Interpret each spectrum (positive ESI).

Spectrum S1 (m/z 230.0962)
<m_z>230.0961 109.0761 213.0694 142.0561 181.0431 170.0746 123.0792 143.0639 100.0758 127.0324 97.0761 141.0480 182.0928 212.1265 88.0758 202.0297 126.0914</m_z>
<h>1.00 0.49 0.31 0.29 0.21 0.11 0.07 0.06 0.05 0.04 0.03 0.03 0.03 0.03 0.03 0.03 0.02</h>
<label>"precursor" "C6H9N2+ (loss of C3H7NO2S)" "C9H13N2O2S+ (loss of NH3)" "" "C8H9N2OS+ (loss of CH7NO)" "C7H12N3S+ (loss of C2H4O2)" "C6H9N3+•" "C6H11N2S+ (loss of C3H5NO2)" "C5H10NO+ (loss of C4H6N2OS)" "C5H7N2S+ (loss of C4H9NO2)" "C5H9N2+ (loss of C4H7NO2S)" "C6H9N2S+ (loss of C3H7NO2)" "C8H12N3O2+ (loss of CH4S)" "" "C4H10NO+ (loss of C5H6N2OS)" "" "C7H12NO+ (loss of C2H4N2OS)"</label>
Assignment: Ion formula probably C9H16N3O2S+. Eluted at 53 s.

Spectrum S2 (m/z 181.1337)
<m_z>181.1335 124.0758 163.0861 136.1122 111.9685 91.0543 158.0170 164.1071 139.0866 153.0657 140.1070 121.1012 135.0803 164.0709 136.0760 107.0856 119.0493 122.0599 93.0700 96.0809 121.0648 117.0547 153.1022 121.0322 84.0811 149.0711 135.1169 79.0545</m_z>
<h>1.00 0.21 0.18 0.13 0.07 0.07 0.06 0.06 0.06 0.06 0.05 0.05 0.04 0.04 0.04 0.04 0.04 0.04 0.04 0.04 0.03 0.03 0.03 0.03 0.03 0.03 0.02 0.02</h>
<label>"precursor" "C7H10NO+ (loss of C3H7N)" "" "C9H14N+ (loss of CH3NO)" "" "C7H7+ (loss of C3H10N2O)" "" "C10H14NO+ (loss of NH3)" "C7H11N2O+ (loss of C3H6)" "" "C8H14NO+ (loss of C2H3N)" "" "C9H11O+ (loss of CH6N2)" "" "C8H10NO+ (loss of C2H7N)" "C8H11+ (loss of C2H6N2O)" "" "C7H8NO+ (loss of C3H9N)" "C7H9+ (loss of C3H8N2O)" "C6H10N+ (loss of C4H7NO)" "C8H9O+ (loss of C2H8N2)" "" "C8H13N2O+ (loss of C2H4)" "" "C5H10N+ (loss of C5H7NO)" "" "" "C6H7+ (loss of C4H10N2O)"</label>
Assignment: Ion formula probably C10H17N2O+. Eluted at 55 s.

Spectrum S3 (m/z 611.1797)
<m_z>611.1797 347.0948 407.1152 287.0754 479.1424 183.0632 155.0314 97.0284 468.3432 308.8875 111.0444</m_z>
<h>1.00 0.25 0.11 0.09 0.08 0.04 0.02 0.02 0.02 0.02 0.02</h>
<label>"precursor" "C12H20NaO10+" "C14H24NaO12+" "C12H15O8+" "" "C7H12NaO4+" "C5H8NaO4+" "C5H5O2+" "" "" "C6H7O2+"</label>
Assignment: C22H36NaO18+; most likely C22H36O18 as [M+Na]+. No structure assigned. Likely class: Organooxygen compounds. Eluted at 62 s.

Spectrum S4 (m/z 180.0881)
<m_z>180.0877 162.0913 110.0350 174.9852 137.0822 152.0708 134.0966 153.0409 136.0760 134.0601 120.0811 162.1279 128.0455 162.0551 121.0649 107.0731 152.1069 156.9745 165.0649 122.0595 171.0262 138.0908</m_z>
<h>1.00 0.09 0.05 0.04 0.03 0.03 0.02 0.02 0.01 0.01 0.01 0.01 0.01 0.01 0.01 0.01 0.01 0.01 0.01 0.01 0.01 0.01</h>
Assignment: C7H10N5O+; most likely C7H9N5O as [M+H]+. No structure assigned. Eluted at 62 s.

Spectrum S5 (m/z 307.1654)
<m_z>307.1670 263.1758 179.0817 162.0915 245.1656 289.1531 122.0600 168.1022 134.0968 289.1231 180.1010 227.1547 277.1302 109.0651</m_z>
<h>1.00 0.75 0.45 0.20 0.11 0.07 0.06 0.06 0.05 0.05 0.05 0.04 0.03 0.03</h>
<label>"precursor" "C15H23N2O2+ (loss of CO2)" "C9H11N2O2+ (loss of C7H12O2)" "C10H12NO+ (loss of C6H11NO3)" "C15H21N2O+ (loss of CH2O3)" "" "C7H8NO+ (loss of C9H15NO3)" "C9H14NO2+ (loss of C7H9NO2)" "C9H12N+ (loss of C7H11NO4)" "" "" "C15H19N2+ (loss of CH4O4)" "" "C7H9O+ (loss of C9H14N2O3)"</label>
Assignment: Ion formula probably C16H23N2O4+. The call may need more than this one scan. Eluted at 72 s.

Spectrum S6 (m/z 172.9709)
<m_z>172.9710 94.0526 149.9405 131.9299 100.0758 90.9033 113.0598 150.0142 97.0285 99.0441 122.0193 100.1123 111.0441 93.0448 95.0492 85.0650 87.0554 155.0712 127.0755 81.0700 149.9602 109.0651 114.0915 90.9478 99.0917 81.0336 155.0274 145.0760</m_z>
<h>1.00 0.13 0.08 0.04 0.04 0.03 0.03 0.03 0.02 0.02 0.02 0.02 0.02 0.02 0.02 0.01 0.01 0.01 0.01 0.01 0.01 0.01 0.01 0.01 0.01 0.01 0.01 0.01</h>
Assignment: Ion formula probably C5H6BrN2+. Eluted at 91 s.

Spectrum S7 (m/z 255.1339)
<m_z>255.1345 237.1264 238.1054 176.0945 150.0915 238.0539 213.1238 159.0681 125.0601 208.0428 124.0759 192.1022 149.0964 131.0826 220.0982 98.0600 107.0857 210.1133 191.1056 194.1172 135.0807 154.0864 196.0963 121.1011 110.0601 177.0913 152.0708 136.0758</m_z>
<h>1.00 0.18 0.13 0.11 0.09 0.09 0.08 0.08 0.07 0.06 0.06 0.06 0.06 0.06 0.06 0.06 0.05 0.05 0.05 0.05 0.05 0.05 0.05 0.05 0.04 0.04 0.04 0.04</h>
<label>"precursor" "" "" "C10H12N2O+•" "C9H12NO+ (loss of C3H7NO3)" "" "C10H17N2O3+ (loss of C2H2O)" "C10H9NO+•" "C7H9O2+ (loss of C5H10N2O2)" "" "C7H10NO+ (loss of C5H9NO3)" "C11H14NO2+ (loss of CH5NO2)" "C10H13O+ (loss of C2H6N2O3)" "C5H11N2O2+ (loss of C7H8O2)" "" "C5H8NO+ (loss of C7H11NO3)" "C8H11+ (loss of C4H8N2O4)" "C11H16NO3+ (loss of CH3NO)" "" "C11H16NO2+ (loss of CH3NO2)" "C9H11O+ (loss of C3H8N2O3)" "C8H12NO2+ (loss of C4H7NO2)" "C10H14NO3+ (loss of C2H5NO)" "" "C6H8NO+ (loss of C6H11NO3)" "C11H13O2+ (loss of CH6N2O2)" "C8H10NO2+ (loss of C4H9NO2)" "C8H10NO+ (loss of C4H9NO3)"</label>
Assignment: Ion formula probably C12H19N2O4+. Eluted at 116 s.

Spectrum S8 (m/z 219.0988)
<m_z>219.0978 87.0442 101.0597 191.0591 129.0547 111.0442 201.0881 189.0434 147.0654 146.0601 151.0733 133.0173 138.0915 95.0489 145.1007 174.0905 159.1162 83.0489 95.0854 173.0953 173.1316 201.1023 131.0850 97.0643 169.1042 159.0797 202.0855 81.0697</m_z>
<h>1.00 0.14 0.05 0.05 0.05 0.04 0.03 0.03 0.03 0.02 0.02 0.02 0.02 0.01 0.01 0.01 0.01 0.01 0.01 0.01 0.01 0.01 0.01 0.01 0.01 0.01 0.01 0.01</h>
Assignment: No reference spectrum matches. No formula scored well. Precursor loses H2O to 201.0881. Small ions: 147.0654 C6H11O4+, 129.0547 C6H9O3+, 111.0442 C6H7O2+, 101.0597 C5H9O2+, 95.0854 C7H11+, 95.0489 C6H7O+, 87.0442 C4H7O2+, 83.0489 C5H7O+, 81.0697 C6H9+. Eluted at 120 s.

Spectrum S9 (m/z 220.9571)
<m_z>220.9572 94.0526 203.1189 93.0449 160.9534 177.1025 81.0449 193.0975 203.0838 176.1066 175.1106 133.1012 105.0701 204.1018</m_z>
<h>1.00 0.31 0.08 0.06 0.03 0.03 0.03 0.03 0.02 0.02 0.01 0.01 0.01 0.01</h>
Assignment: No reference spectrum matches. No formula scored well. Eluted at 127 s.

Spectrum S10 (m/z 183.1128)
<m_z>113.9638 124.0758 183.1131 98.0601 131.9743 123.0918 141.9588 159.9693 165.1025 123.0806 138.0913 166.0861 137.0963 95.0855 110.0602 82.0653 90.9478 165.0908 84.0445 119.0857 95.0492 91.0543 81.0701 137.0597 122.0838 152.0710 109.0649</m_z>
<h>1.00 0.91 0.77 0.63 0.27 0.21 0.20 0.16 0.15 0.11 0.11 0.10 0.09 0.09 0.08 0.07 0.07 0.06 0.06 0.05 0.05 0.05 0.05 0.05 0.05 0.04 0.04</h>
<label>"" "C7H10NO+ (loss of C2H5NO)" "precursor" "C5H8NO+ (loss of C4H7NO)" "" "C7H11N2+ (loss of C2H4O2)" "" "" "C9H13N2O+ (loss of H2O)" "C8H11O+ (loss of CH4N2O)" "C8H12NO+ (loss of CH3NO)" "C9H12NO2+ (loss of NH3)" "" "C7H11+ (loss of C2H4N2O2)" "C6H8NO+ (loss of C3H7NO)" "C5H8N+ (loss of C4H7NO2)" "" "" "C4H6NO+ (loss of C5H9NO)" "" "C6H7O+ (loss of C3H8N2O)" "C7H7+ (loss of C2H8N2O2)" "C6H9+ (loss of C3H6N2O2)" "C8H9O2+ (loss of CH6N2)" "" "C8H10NO2+ (loss of CH5N)" "C7H9O+ (loss of C2H6N2O)"</label>
Assignment: Ion formula probably C9H15N2O2+. Eluted at 128 s.

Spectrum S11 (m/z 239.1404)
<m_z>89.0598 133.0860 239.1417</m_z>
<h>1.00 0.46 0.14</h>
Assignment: C12H19N2O3+; most likely C12H18N2O3 as [M+H]+. No structure assigned. Eluted at 133 s.
Possible structures for C12H18N2O3 [M+H]+ (probability): Secobarbital, C=CCC1(C(C)CCC)C(O)=NC(=O)N=C1O: 0.15; not listed: 0.85

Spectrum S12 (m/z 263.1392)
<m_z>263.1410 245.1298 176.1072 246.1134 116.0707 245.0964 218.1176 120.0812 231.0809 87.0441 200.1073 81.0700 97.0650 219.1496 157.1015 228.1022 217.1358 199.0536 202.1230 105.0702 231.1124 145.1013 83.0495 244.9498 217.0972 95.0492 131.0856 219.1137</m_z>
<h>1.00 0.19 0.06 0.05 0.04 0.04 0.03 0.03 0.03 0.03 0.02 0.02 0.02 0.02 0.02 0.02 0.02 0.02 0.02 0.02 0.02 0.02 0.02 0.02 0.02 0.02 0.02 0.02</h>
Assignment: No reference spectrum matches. No formula scored well. Precursor loses NH3 to 246.1134, H2O to 245.1298, CO2 to 219.1496, CH3NO to 218.1176. Small ions: 157.1015 C12H13+, 145.1013 C11H13+, 131.0856 C10H11+, 120.0812 C8H10N+, 116.0707 C5H10NO2+, 105.0702 C8H9+, 97.0650 C6H9O+, 95.0492 C6H7O+, 87.0441 C4H7O2+, 83.0495 C5H7O+, 81.0700 C6H9+. Eluted at 134 s.

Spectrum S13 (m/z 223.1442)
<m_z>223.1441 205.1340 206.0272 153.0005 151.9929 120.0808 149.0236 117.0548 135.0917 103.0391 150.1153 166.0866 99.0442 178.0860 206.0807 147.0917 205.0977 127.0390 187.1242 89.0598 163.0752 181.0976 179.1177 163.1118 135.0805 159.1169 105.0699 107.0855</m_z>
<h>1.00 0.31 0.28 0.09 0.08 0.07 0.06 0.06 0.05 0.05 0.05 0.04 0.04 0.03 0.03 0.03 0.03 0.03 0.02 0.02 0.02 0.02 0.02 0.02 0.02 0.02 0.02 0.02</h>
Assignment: Composition C12H19N2O2+; not identified further. Eluted at 152 s.

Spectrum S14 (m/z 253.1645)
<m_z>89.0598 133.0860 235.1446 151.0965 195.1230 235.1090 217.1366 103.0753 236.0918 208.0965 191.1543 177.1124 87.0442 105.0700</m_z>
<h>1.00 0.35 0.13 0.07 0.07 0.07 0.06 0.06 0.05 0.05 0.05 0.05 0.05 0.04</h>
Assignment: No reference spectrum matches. Formula candidates: C11H25O6+ 0.39. Small ions: 151.0965 C6H15O4+, 133.0860 C6H13O3+, 103.0753 C5H11O2+, 89.0598 C4H9O2+. Eluted at 178 s.

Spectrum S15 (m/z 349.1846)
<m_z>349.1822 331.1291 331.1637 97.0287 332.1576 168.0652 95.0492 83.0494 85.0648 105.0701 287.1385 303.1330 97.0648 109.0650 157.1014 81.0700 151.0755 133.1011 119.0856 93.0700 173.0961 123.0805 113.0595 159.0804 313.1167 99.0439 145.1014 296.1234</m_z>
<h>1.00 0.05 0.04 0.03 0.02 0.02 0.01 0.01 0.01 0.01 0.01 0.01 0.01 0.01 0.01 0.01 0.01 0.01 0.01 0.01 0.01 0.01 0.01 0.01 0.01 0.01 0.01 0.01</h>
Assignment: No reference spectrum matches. No formula scored well. Precursor loses NH3 to 332.1576. Small ions: 168.0652 C8H10NO3+, 157.1014 C12H13+, 151.0755 C9H11O2+, 145.1014 C11H13+, 133.1011 C10H13+, 123.0805 C8H11O+, 119.0856 C9H11+, 113.0595 C6H9O2+, 109.0650 C7H9O+, 105.0701 C8H9+, 99.0439 C5H7O2+, 97.0648 C6H9O+, 97.0287 C5H5O2+, 95.0492 C6H7O+, 93.0700 C7H9+, 85.0648 C5H9O+, 83.0494 C5H7O+, 81.0700 C6H9+. Eluted at 194 s.

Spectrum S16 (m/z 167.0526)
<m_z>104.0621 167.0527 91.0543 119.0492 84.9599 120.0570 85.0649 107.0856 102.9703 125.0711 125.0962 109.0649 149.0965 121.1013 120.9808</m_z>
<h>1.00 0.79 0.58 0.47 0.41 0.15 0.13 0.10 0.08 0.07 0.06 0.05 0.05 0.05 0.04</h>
<label>"C8H8+•" "precursor" "C7H7+ (loss of C2H4OS)" "C8H7O+ (loss of CH4S)" "" "C8H8O+•" "C5H9O+ (loss of C4H2S)" "C8H11+ (loss of COS)" "" "" "" "C7H9O+ (loss of C2H2S)" "" "" ""</label>
Assignment: C9H11OS+; most likely C9H10OS as [M+H]+. No structure assigned. Likely class: Benzene and substituted derivatives. Eluted at 201 s.

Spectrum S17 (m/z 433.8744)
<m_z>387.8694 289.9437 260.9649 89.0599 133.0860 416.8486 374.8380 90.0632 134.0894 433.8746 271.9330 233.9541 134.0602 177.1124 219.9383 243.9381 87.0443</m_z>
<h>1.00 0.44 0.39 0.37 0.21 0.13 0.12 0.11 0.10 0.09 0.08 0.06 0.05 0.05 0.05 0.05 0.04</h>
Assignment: Reads as inorganic or metal-containing ion. Eluted at 220 s.

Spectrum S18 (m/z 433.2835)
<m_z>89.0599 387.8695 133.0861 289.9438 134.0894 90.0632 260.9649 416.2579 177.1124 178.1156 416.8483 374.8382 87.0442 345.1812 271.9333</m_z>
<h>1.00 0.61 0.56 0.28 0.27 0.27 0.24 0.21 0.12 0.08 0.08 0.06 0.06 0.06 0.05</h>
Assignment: Ion formula probably C18H42NO10+. What was isolated is the M+1 isotope of that ion. Eluted at 220 s.

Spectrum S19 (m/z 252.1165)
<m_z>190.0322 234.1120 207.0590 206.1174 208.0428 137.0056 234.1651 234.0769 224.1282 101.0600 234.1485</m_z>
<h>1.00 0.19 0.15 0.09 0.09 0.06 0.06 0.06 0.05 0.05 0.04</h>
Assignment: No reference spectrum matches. No formula scored well. Precursor loses C2H7N to 207.0590. Eluted at 232 s.

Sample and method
Source given for the study: environmental samples
MS platform: Q Exactive
Study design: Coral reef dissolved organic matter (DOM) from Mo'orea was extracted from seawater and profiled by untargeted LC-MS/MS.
Method: Q Exactive LC-MS/MS, PPL extract
Setting: coral reef, Mo'orea
Material: seawater DOM (PPL extract)
Data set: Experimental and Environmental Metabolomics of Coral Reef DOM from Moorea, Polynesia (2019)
